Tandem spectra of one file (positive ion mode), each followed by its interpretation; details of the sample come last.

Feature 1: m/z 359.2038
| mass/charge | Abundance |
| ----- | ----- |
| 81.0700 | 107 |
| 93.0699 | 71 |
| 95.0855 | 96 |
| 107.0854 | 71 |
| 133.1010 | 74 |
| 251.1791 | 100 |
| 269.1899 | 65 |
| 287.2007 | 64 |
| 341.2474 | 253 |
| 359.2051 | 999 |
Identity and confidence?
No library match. Formula: undetermined. Small ions: 107.0854 C8H11+, 95.0855 C7H11+, 93.0699 C7H9+, 81.0700 C6H9+. It comes off at 256 s.

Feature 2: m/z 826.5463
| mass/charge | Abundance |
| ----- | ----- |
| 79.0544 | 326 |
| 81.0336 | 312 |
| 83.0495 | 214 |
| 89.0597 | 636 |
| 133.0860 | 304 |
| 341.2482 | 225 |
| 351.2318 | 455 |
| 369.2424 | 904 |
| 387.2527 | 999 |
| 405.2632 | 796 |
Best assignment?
[2M+NH4]+ of C24H36O5; a weak lead is 3a-7,12-diketo-cholanic-acid, CC(CCC(=O)O)C1CCC2C3C(=O)CC4CC(O)CCC4(C)C3CC(=O)C12C or something close to it. Likely class: Steroids and steroid derivatives. Another ion of the same compound would help confirm this. Estimated probability 0.64. It comes off at 256 s.
Peak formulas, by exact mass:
  79.0544 C6H7+
  81.0336 C5H5O+
  83.0495 C5H7O+
  341.2482 C23H33O2+
  351.2318 C24H31O2+
  369.2424 C24H33O3+
  387.2527 C24H35O4+
  405.2632 C24H37O5+

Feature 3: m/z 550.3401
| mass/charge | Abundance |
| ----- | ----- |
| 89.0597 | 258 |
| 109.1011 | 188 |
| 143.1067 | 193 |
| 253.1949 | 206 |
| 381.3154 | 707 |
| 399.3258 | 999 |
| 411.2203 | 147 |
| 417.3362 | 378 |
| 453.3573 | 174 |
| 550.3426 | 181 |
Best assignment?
C27H52NO8S+; most likely C27H48O8S as [M+NH4]+. No structure assigned. It comes off at 257 s.

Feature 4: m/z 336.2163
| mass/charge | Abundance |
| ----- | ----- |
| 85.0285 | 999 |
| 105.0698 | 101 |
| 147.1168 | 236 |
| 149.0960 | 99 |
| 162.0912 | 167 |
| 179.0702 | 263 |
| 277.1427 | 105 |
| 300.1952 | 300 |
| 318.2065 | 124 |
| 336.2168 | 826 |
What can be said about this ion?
Tentatively the lipid CAR 12:4 (C19H29NO4, [M+H]+). Estimated probability 0.64. It comes off at 258 s.
Peak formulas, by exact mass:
  85.0285 C4H5O2+
  105.0698 C8H9+
  147.1168 C11H15+ (C8H15NO4 lost)
  149.0960 C10H13O+ (C9H17NO3 lost)
  162.0912 C10H12NO+ (C9H18O3 lost)
  179.0702 C10H11O3+ (C9H19NO lost)
  277.1427 C16H21O4+ (C3H9N lost)
  300.1952 C19H26NO2+ (2 H2O lost)
  318.2065 C19H28NO3+ (H2O lost)
  336.2168 C19H30NO4+ (precursor)

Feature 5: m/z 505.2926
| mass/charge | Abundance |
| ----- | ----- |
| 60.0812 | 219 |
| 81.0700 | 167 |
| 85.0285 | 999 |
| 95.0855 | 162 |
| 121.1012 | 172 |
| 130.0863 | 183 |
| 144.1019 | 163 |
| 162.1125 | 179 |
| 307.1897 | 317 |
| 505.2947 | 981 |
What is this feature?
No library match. Tentative formulas, best first: C24H45N2O7S+ (score 0.09, explains 100%). Small ions: 162.1125 C7H16NO3+, 144.1019 C7H14NO2+, 130.0863 C6H12NO2+, 121.1012 C9H13+, 95.0855 C7H11+, 85.0285 C4H5O2+, 81.0700 C6H9+, 60.0812 C3H10N+. Possible markers: 85.0285 (the acylcarnitine marker). It comes off at 259 s.

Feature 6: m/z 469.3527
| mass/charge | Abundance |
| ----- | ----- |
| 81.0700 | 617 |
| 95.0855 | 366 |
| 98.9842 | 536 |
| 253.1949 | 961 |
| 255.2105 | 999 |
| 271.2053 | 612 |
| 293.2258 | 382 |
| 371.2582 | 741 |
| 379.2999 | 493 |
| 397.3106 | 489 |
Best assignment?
C27H49O6+; most likely C27H48O6 as [M+H]+. No structure assigned. This scan alone may not settle the call. Estimated probability 0.88. It comes off at 259 s.
Peak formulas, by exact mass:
  81.0700 C6H9+
  95.0855 C7H11+
  253.1949 C19H25+
  255.2105 C19H27+
  371.2582 C24H35O3+ (C3H14O3 lost)
  379.2999 C27H39O+ (H10O5 lost)
  397.3106 C27H41O2+ (H8O4 lost)

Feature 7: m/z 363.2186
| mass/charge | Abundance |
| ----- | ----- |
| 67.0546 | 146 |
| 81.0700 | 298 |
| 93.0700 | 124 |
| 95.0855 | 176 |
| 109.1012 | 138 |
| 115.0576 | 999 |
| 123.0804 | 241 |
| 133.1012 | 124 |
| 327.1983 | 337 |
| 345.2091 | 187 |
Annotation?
Best ion formula, uncertain: C21H31O5+. It comes off at 261 s.

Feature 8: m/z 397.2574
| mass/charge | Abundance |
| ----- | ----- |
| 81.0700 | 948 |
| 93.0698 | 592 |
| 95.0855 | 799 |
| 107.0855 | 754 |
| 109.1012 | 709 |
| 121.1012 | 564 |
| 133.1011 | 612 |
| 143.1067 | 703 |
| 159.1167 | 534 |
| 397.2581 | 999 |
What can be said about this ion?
Best ion formula, uncertain: C22H37O6+. Another ion of the same compound would help confirm this. Estimated probability 0.87. It comes off at 261 s.
Peak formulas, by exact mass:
  81.0700 C6H9+
  93.0698 C7H9+
  95.0855 C7H11+
  107.0855 C8H11+
  109.1012 C8H13+
  121.1012 C9H13+
  143.1067 C8H15O2+
  159.1167 C12H15+
  397.2581 C22H37O6+ (precursor)

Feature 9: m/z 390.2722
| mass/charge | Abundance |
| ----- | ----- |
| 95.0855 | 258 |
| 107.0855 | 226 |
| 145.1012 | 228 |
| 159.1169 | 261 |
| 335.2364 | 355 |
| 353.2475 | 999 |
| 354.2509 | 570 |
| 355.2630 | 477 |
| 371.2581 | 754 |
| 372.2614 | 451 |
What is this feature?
Ion formula C24H37O4+; adduct and structure open. Likely class: Steroids and steroid derivatives. The selected precursor is its M+1 isotope peak. Estimated probability 0.96. It comes off at 262 s.

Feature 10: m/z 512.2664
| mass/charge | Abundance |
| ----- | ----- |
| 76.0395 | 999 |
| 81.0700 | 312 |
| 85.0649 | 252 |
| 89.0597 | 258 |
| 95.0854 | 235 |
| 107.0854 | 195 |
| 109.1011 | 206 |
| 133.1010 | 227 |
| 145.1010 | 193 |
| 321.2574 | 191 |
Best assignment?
Best ion formula, uncertain: C26H42NO7S+. This scan alone may not settle the call. Estimated probability 0.69. It comes off at 264 s.
Peak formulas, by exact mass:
  76.0395 C2H6NO2+
  81.0700 C6H9+
  85.0649 C5H9O+
  95.0854 C7H11+
  107.0854 C8H11+
  109.1011 C8H13+
  145.1010 C11H13+
  321.2574 C24H33+ (C2H9NO7S lost)
Possible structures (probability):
  CC(CCC(=O)NCC(=O)O)C1CCC2C3CC=C4CC(OS(=O)(=O)O)CCC4(C)C3CCC12C as [M+H]+ 0.17
  CC(CCC(=O)NCC(=O)O)C1CCC2C3C(O)CC4CC(OS(=O)(=O)O)CCC4(C)C3CCC12C as [M+H-H2O]+ 0.03
  something else 0.80

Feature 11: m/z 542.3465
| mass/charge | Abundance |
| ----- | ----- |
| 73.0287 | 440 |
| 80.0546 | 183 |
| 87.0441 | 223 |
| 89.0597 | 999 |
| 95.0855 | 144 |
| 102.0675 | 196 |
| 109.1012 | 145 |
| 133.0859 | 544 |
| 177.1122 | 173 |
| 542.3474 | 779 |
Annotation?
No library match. Formula: undetermined. Small ions: 109.1012 C8H13+, 95.0855 C7H11+, 89.0597 C4H9O2+, 87.0441 C4H7O2+, 73.0287 C3H5O2+. Possible markers: 89.0597 (polyethylene glycol unit). It comes off at 265 s.

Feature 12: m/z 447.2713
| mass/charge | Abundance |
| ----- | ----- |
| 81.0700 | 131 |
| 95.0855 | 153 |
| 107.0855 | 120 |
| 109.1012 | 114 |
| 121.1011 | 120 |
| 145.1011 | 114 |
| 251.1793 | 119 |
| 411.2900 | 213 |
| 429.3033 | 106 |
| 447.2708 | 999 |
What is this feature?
C24H40NaO6+; most likely C24H40O6 as [M+Na]+. No structure assigned. Likely class: Steroids and steroid derivatives. Estimated probability 0.89. It comes off at 265 s.
Peak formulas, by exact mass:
  81.0700 C6H9+
  95.0855 C7H11+
  107.0855 C8H11+
  109.1012 C8H13+
  121.1011 C9H13+
  145.1011 C11H13+
  447.2708 C24H40NaO6+ (precursor)

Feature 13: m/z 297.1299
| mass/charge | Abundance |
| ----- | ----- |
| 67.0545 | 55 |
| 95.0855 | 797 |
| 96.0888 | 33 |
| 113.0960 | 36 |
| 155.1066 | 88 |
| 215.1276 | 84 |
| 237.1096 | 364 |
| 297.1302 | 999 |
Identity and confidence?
C13H22NaO6+; most likely C13H22O6 as [M+Na]+. No structure assigned. Estimated probability 0.87. It comes off at 267 s.
Peak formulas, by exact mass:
  67.0545 C5H7+
  95.0855 C7H11+
  113.0960 C7H13O+ (C6H9NaO5 lost)
  155.1066 C9H15O2+ (C4H7NaO4 lost)
  215.1276 C11H19O4+ (C2H3NaO2 lost)
  237.1096 C11H18NaO4+ (C2H4O2 lost)
  297.1302 C13H22NaO6+ (precursor)
Possible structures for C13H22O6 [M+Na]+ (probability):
  (3,5-diacetyloxy-2,4-dimethylpentyl) acetate, CC(=O)OCC(C)C(OC(C)=O)C(C)COC(C)=O 0.05
  2,2-bis(acetyloxymethyl)pentyl acetate, CCCC(COC(C)=O)(COC(C)=O)COC(C)=O 0.05
  4,7-diacetyloxyheptyl acetate, CC(=O)OCCCC(CCCOC(C)=O)OC(C)=O 0.04
  something else 0.86

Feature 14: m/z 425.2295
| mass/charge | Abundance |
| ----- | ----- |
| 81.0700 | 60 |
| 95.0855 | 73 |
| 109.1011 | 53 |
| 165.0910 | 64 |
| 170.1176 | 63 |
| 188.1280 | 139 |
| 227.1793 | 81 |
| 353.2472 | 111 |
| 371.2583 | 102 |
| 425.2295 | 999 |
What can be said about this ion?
C24H34NaO5+; most likely C24H34O5 as [M+Na]+. No structure assigned. Another ion of the same compound would help confirm this. Estimated probability 0.73. It comes off at 268 s.
Peak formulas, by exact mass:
  81.0700 C6H9+
  95.0855 C7H11+
  109.1011 C8H13+
  165.0910 C10H13O2+
  227.1793 C17H23+ (C7H11NaO5 lost)
  425.2295 C24H34NaO5+ (precursor)

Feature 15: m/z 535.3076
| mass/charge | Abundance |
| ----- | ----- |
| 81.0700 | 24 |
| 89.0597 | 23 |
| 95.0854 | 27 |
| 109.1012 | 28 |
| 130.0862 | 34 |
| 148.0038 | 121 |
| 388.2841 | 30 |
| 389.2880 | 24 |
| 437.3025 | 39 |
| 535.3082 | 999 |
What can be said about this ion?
C24H48NaO11+; most likely C24H48O11 as [M+Na]+. No structure assigned. Another ion of the same compound would help confirm this. Estimated probability 0.74. It comes off at 269 s.
Peak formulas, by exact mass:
  81.0700 C6H9+
  89.0597 C4H9O2+
  95.0854 C7H11+
  109.1012 C8H13+
  389.2880 C21H41O6+ (C3H7NaO5 lost)
  535.3082 C24H48NaO11+ (precursor)

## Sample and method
Sample origin: Homo sapiens
Instrument: Q Exactive
Study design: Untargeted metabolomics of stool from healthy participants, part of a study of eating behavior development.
Material: stool
Extract: ethanol-water (9:1)
Method: C18 RP-UHPLC, Q Exactive, positive mode
Clinical group: healthy
Data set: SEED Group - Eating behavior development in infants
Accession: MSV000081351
